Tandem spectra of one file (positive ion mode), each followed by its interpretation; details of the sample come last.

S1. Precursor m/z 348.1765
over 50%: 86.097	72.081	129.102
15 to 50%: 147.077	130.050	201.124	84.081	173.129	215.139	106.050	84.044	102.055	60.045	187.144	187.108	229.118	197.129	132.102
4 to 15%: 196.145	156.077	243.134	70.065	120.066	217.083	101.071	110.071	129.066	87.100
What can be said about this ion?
Tentatively Leu-Glu-Ser, CC(C)CC(N)C(=O)NC(CCC(=O)O)C(=O)NC(CO)C(=O)O or a related isomer (C14H25N3O7, [M+H]+). Observed at 0.4 min.
Possible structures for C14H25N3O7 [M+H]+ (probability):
- Leu-Glu-Ser, CC(C)CC(N)C(=O)NC(CCC(=O)O)C(=O)NC(CO)C(=O)O (0.09)
- Glu-Ile-Ser, CCC(C)C(NC(=O)C(N)CCC(=O)O)C(=O)NC(CO)C(=O)O (0.05)
- Ile-Glu-Ser, CCC(C)C(N)C(=O)NC(CCC(=O)O)C(=O)NC(CO)C(=O)O (0.03)
- none of these (0.83)
Assigned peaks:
- 60.045 C2H6NO+
- 70.065 C4H8N+
- 72.081 C4H10N+
- 84.044 C4H6NO+
- 84.081 C5H10N+
- 86.097 C5H12N+
- 101.071 C4H9N2O+
- 102.055 C4H8NO2+
- 106.050 C3H8NO3+
- 110.071 C5H8N3+
- 120.066 C4H10NO3+
- 129.066 C5H9N2O2+
- 129.102 C6H13N2O+
- 130.050 C5H8NO3+
- 132.102 C6H14NO2+
- 147.077 C5H11N2O3+
- 156.077 C6H10N3O2+ (loss of C8H16O5)
- 173.129 C8H17N2O2+ (loss of C6H9NO5)
- 187.108 C8H15N2O3+ (loss of C6H11NO4)
- 187.144 C9H19N2O2+ (loss of C5H7NO5)
- 196.145 C10H18N3O+ (loss of C4H8O6)
- 197.129 C10H17N2O2+ (loss of C4H9NO5)
- 201.124 C9H17N2O3+ (loss of C5H9NO4)
- 215.139 C10H19N2O3+ (loss of C4H7NO4)
- 217.083 C8H13N2O5+ (loss of C6H13NO2)
- 229.118 C10H17N2O4+ (loss of C4H9NO3)
- 243.134 C11H19N2O4+ (loss of C3H7NO3)

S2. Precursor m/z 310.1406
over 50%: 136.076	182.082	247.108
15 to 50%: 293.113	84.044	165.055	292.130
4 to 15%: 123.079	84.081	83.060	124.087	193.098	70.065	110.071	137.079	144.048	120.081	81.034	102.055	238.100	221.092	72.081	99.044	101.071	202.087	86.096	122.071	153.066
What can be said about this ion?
Tentatively Gln-Tyr, NC(=O)CCC(N)C(=O)NC(Cc1ccc(O)cc1)C(=O)O or a related isomer (C14H19N3O5, [M+H]+). Class: Carboxylic acids and derivatives. Observed at 0.5 min.
Possible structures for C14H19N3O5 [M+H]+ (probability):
- Gln-Tyr, NC(=O)CCC(N)C(=O)NC(Cc1ccc(O)cc1)C(=O)O (0.68)
- none of these (0.32)
Assigned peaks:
- 70.065 C4H8N+
- 72.081 C4H10N+
- 81.034 C5H5O+
- 83.060 C4H7N2+
- 84.044 C4H6NO+
- 84.081 C5H10N+
- 86.096 C5H12N+
- 99.044 C5H7O2+
- 101.071 C4H9N2O+
- 102.055 C4H8NO2+
- 110.071 C5H8N3+
- 120.081 C8H10N+ (loss of C6H10N2O5)
- 122.071 C6H8N3+ (loss of C8H12O5)
- 123.079 C6H9N3+•
- 124.087 C6H10N3+ (loss of C8H10O5)
- 136.076 C8H10NO+ (loss of C6H10N2O4)
- 153.066 C7H9N2O2+ (loss of C7H11NO3)
- 165.055 C9H9O3+ (loss of C5H11N3O2)
- 182.082 C9H12NO3+ (loss of C5H8N2O2)
- 193.098 C10H13N2O2+ (loss of C4H7NO3)
- 202.087 C12H12NO2+ (loss of C2H8N2O3)
- 221.092 C11H13N2O3+ (loss of C3H7NO2)
- 247.108 C13H15N2O3+ (loss of CH5NO2)
- 292.130 C14H18N3O4+ (loss of H2O)
- 293.113 C14H17N2O5+ (loss of NH3)

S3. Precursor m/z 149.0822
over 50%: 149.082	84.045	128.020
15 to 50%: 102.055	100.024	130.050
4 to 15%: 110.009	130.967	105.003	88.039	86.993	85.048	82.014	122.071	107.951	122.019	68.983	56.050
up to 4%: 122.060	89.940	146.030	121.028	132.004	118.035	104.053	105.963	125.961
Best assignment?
Ion formula probably C7H9N4+. May be an in-source fragment. Observed at 0.7 min.

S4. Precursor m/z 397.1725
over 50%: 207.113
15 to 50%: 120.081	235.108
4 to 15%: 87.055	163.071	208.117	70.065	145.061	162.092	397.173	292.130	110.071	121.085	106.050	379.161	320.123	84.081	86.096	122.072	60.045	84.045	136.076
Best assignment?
By mass alone: 145.061 C5H9N2O3+, 122.072 C6H8N3+, 120.081 C8H10N+, 110.071 C5H8N3+, 106.050 C3H8NO3+, 87.055 C3H7N2O+, 86.096 C5H12N+, 84.081 C5H10N+, 70.065 C4H8N+, 60.045 C2H6NO+. Often a marker: 120.081 (phenylalanine immonium); isomers are possible. Ranked ion formulas (unconfirmed): C17H25N4O7+ (score 0.15, explains 96%). Observed at 0.7 min.

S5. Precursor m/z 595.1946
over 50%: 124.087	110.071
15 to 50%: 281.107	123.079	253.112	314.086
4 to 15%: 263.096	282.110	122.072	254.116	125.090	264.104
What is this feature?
By mass alone: 124.087 C6H10N3+, 122.072 C6H8N3+, 110.071 C5H8N3+. Often a marker: 110.071 (histidine immonium); isomers are possible. Observed at 1.0 min.

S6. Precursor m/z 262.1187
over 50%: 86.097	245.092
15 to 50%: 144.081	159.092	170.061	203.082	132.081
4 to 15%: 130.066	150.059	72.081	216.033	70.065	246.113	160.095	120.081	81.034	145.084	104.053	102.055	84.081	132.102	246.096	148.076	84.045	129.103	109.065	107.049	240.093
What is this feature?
[M+H]+ of C13H15N3O3; probably Trp-gly, NC(Cc1c[nH]c2ccccc12)C(=O)NCC(=O)O or a near isomer. Class: Carboxylic acids and derivatives. Observed at 1.2 min.
Possible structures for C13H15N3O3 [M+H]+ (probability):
- Trp-gly, NC(Cc1c[nH]c2ccccc12)C(=O)NCC(=O)O (0.77)
- none of these (0.23)
Assigned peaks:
- 70.065 C4H8N+ (loss of C9H8N2O3)
- 72.081 C4H10N+ (loss of C9H6N2O3)
- 81.034 C5H5O+ (loss of C8H11N3O2)
- 84.045 C4H6NO+ (loss of C9H10N2O2)
- 84.081 C5H10N+ (loss of C8H6N2O3)
- 86.097 C5H12N+ (loss of C8H4N2O3)
- 102.055 C4H8NO2+ (loss of C9H8N2O)
- 107.049 C7H7O+ (loss of C6H9N3O2)
- 109.065 C7H9O+ (loss of C6H7N3O2)
- 120.081 C8H10N+ (loss of C5H6N2O3)
- 130.066 C9H8N+ (loss of C4H8N2O3)
- 132.081 C9H10N+ (loss of C4H6N2O3)
- 144.081 C10H10N+ (loss of C3H6N2O3)
- 148.076 C9H10NO+ (loss of C4H6N2O2)
- 159.092 C10H11N2+ (loss of C3H5NO3)
- 170.061 C11H8NO+ (loss of C2H8N2O2)
- 203.082 C11H11N2O2+ (loss of C2H5NO)
- 245.092 C13H13N2O3+ (loss of NH3)

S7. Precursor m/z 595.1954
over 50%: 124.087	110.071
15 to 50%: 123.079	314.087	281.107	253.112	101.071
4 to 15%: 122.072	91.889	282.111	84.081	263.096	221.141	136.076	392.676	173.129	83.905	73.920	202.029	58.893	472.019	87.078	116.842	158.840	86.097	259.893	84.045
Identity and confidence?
By mass alone: 173.129 C8H17N2O2+, 136.076 C8H10NO+, 124.087 C6H10N3+, 122.072 C6H8N3+, 110.071 C5H8N3+, 101.071 C4H9N2O+, 86.097 C5H12N+, 84.081 C5H10N+. Often a marker: 110.071 (histidine immonium); isomers are possible. Observed at 2.0 min.

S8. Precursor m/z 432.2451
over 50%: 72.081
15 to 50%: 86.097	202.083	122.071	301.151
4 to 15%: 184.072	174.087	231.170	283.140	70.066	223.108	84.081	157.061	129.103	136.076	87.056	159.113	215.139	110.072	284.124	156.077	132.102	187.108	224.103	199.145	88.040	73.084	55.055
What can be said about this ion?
Ion C18H34N5O7+, likely [M+H]+ of C18H33N5O7; structure open. Observed at 2.1 min.
Assigned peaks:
- 55.055 C4H7+
- 70.066 C4H8N+
- 72.081 C4H10N+
- 84.081 C5H10N+
- 86.097 C5H12N+
- 87.056 C3H7N2O+
- 88.040 C3H6NO2+
- 110.072 C5H8N3+
- 122.071 C6H8N3+
- 129.103 C6H13N2O+
- 132.102 C6H14NO2+
- 136.076 C8H10NO+
- 156.077 C6H10N3O2+
- 157.061 C6H9N2O3+
- 159.113 C7H15N2O2+
- 174.087 C6H12N3O3+
- 184.072 C7H10N3O3+
- 187.108 C8H15N2O3+
- 199.145 C10H19N2O2+
- 202.083 C7H12N3O4+
- 215.139 C10H19N2O3+
- 223.108 C11H15N2O3+
- 224.103 C10H14N3O3+
- 231.170 C11H23N2O3+
- 283.140 C12H19N4O4+ (loss of C6H15NO3)
- 284.124 C12H18N3O5+ (loss of C6H16N2O2)
- 301.151 C12H21N4O5+ (loss of C6H13NO2)

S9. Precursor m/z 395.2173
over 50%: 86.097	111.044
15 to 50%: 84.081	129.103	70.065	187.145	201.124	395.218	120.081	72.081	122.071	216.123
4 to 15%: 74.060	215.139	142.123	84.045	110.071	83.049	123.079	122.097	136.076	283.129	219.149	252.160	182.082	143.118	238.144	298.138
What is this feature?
Ion C20H31N2O6+, likely [M+H]+ of C20H30N2O6; structure open. Observed at 2.2 min.
Assigned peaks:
- 70.065 C4H8N+
- 72.081 C4H10N+
- 74.060 C3H8NO+
- 83.049 C5H7O+
- 84.045 C4H6NO+
- 84.081 C5H10N+
- 86.097 C5H12N+
- 111.044 C6H7O2+
- 120.081 C8H10N+
- 122.097 C8H12N+
- 129.103 C6H13N2O+
- 136.076 C8H10NO+
- 142.123 C8H16NO+
- 143.118 C7H15N2O+
- 182.082 C9H12NO3+
- 187.145 C9H19N2O2+
- 201.124 C9H17N2O3+ (loss of C11H14O3)
- 215.139 C10H19N2O3+ (loss of C10H12O3)
- 216.123 C10H18NO4+ (loss of C10H13NO2)
- 219.149 C13H19N2O+ (loss of C7H12O5)
- 238.144 C13H20NO3+ (loss of C7H11NO3)
- 252.160 C14H22NO3+ (loss of C6H9NO3)
- 283.129 C13H19N2O5+ (loss of C7H12O)
- 395.218 C20H31N2O6+ precursor

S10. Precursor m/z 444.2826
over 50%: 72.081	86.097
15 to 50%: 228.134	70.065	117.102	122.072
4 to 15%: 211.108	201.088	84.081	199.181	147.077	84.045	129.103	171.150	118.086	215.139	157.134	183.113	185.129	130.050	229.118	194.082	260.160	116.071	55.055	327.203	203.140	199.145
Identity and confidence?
Ion formula probably C20H38N5O6+. This ion alone may not settle the call. Observed at 2.2 min.
Assigned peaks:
- 55.055 C4H7+
- 70.065 C4H8N+
- 72.081 C4H10N+
- 84.045 C4H6NO+
- 84.081 C5H10N+
- 86.097 C5H12N+
- 116.071 C5H10NO2+
- 117.102 C5H13N2O+
- 118.086 C5H12NO2+
- 122.072 C6H8N3+
- 129.103 C6H13N2O+
- 130.050 C5H8NO3+
- 147.077 C5H11N2O3+
- 157.134 C8H17N2O+
- 171.150 C9H19N2O+
- 183.113 C9H15N2O2+
- 185.129 C9H17N2O2+
- 194.082 C10H12NO3+
- 199.145 C10H19N2O2+
- 199.181 C11H23N2O+
- 201.088 C8H13N2O4+
- 203.140 C9H19N2O3+
- 211.108 C10H15N2O3+
- 215.139 C10H19N2O3+
- 228.134 C10H18N3O3+
- 229.118 C10H17N2O4+
- 260.160 C11H22N3O4+ (loss of C9H16N2O2)
- 327.203 C15H27N4O4+ (loss of C5H11NO2)

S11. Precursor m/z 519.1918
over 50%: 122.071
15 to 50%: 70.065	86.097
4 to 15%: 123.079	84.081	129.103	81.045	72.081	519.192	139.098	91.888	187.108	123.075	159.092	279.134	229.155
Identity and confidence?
By mass alone: 159.092 C10H11N2+, 139.098 C6H11N4+, 129.103 C6H13N2O+, 122.071 C6H8N3+, 86.097 C5H12N+, 84.081 C5H10N+, 81.045 C4H5N2+, 72.081 C4H10N+, 70.065 C4H8N+. Often a marker: 86.097 (leucine or isoleucine immonium), 70.065 (proline immonium); isomers are possible. Observed at 2.2 min.

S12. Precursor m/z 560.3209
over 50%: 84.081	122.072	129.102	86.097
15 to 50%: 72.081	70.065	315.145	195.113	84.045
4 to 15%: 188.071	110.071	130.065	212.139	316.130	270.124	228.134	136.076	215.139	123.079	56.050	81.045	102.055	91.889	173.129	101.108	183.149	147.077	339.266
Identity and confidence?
By mass alone: 173.129 C8H17N2O2+, 147.077 C5H11N2O3+, 136.076 C8H10NO+, 130.065 C9H8N+, 129.102 C6H13N2O+, 122.072 C6H8N3+, 110.071 C5H8N3+, 102.055 C4H8NO2+, 101.108 C5H13N2+, 86.097 C5H12N+, 84.081 C5H10N+, 84.045 C4H6NO+, 81.045 C4H5N2+, 72.081 C4H10N+, 70.065 C4H8N+, 56.050 C3H6N+. Often a marker: 86.097 (leucine or isoleucine immonium), 84.081 (lysine or pipecolate immonium), 84.045 (glutamate or glutamine fragment); isomers are possible. Observed at 2.3 min.

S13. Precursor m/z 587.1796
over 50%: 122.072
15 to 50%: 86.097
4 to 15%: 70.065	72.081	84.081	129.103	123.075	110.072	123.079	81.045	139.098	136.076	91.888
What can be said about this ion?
By mass alone: 129.103 C6H13N2O+, 122.072 C6H8N3+, 110.072 C5H8N3+, 86.097 C5H12N+, 84.081 C5H10N+, 81.045 C4H5N2+, 72.081 C4H10N+, 70.065 C4H8N+. Often a marker: 86.097 (leucine or isoleucine immonium); isomers are possible. Observed at 2.3 min.

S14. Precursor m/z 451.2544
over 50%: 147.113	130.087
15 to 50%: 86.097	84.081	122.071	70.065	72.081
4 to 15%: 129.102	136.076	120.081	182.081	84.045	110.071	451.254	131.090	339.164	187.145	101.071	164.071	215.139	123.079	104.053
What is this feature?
Ion formula probably C22H35N4O6+. Observed at 2.3 min.
Assigned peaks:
- 70.065 C4H8N+
- 72.081 C4H10N+
- 84.045 C4H6NO+
- 84.081 C5H10N+
- 86.097 C5H12N+
- 101.071 C4H9N2O+
- 110.071 C5H8N3+
- 120.081 C8H10N+
- 122.071 C6H8N3+
- 129.102 C6H13N2O+
- 130.087 C6H12NO2+
- 136.076 C8H10NO+
- 147.113 C6H15N2O2+
- 164.071 C9H10NO2+
- 182.081 C9H12NO3+
- 187.145 C9H19N2O2+
- 215.139 C10H19N2O3+
- 451.254 C22H35N4O6+ precursor

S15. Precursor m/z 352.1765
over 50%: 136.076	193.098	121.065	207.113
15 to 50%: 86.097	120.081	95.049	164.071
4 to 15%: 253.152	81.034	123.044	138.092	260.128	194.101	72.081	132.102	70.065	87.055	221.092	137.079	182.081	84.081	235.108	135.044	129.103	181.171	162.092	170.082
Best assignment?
Ion C18H26NO6+, likely [M+H]+ of C18H25NO6; structure open. A better scan would help confirm this. Observed at 2.4 min.
Possible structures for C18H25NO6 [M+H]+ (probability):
- CC(O)C(O)C(O)C(O)C=CC=CC(=O)NCCc1ccc(O)cc1 (in silico) (0.17)
- none of these (0.83)
Assigned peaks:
- 70.065 C4H8N+
- 72.081 C4H10N+
- 81.034 C5H5O+
- 84.081 C5H10N+
- 86.097 C5H12N+
- 95.049 C6H7O+
- 120.081 C8H10N+
- 121.065 C8H9O+
- 123.044 C7H7O2+
- 132.102 C6H14NO2+
- 135.044 C8H7O2+
- 136.076 C8H10NO+
- 138.092 C8H12NO+
- 162.092 C10H12NO+ (loss of C8H14O5)
- 164.071 C9H10NO2+ (loss of C9H16O4)
- 170.082 C8H12NO3+ (loss of C10H14O3)
- 182.081 C9H12NO3+ (loss of C9H14O3)
- 260.128 C15H18NO3+ (loss of C3H8O3)

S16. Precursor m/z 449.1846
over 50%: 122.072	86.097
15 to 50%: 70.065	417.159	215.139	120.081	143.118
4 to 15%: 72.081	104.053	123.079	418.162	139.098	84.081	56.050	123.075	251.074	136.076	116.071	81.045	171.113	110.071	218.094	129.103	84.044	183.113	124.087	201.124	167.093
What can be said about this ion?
Neutral losses: CH4O to 417.159. By mass alone: 171.113 C8H15N2O2+, 143.118 C7H15N2O+, 139.098 C6H11N4+, 136.076 C8H10NO+, 129.103 C6H13N2O+, 122.072 C6H8N3+, 120.081 C8H10N+, 116.071 C5H10NO2+, 110.071 C5H8N3+, 86.097 C5H12N+, 84.081 C5H10N+, 81.045 C4H5N2+, 72.081 C4H10N+, 70.065 C4H8N+, 56.050 C3H6N+. Often a marker: 120.081 (phenylalanine immonium), 86.097 (leucine or isoleucine immonium), 70.065 (proline immonium); isomers are possible. Observed at 2.5 min.

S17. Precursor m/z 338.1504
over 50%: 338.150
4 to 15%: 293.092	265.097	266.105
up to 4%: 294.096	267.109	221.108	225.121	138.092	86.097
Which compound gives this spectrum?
Likely Zolpidem carboxylic acid, Cc1ccc2nc(-c3ccc(C(=O)O)cc3)c(CC(=O)N(C)C)n2c1 (C19H19N3O3, [M+H]+). Class: Azoles. Observed at 2.5 min.
Possible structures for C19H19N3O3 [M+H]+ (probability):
- Zolpidem carboxylic acid, Cc1ccc2nc(-c3ccc(C(=O)O)cc3)c(CC(=O)N(C)C)n2c1 (0.86)
- Cc1ccc(-c2nc3ccc(C(=O)O)cn3c2CC(=O)N(C)C)cc1 (0.09)
- none of these (0.05)
Assigned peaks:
- 86.097 C5H12N+
- 138.092 C8H12NO+
- 221.108 C15H13N2+ (loss of C4H7NO3)
- 265.097 C16H13N2O2+ (*Cc1c(-c2ccc(C(=O)O)cc2)nc2ccc(C)cn12)
- 266.105 C16H14N2O2+•
- 293.092 C17H13N2O3+ (loss of C2H7N)
- 338.150 C19H20N3O3+ precursor

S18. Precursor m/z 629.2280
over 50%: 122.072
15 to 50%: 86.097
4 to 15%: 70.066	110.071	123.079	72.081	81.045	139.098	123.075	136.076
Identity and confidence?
By mass alone: 139.098 C6H11N4+, 136.076 C8H10NO+, 122.072 C6H8N3+, 110.071 C5H8N3+, 86.097 C5H12N+, 81.045 C4H5N2+, 72.081 C4H10N+, 70.066 C4H8N+. Often a marker: 86.097 (leucine or isoleucine immonium); isomers are possible. Observed at 2.6 min.

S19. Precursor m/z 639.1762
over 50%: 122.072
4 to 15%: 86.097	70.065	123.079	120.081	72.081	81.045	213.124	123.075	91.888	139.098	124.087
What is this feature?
By mass alone: 122.072 C6H8N3+, 120.081 C8H10N+, 86.097 C5H12N+, 81.045 C4H5N2+, 72.081 C4H10N+, 70.065 C4H8N+. Observed at 2.6 min.
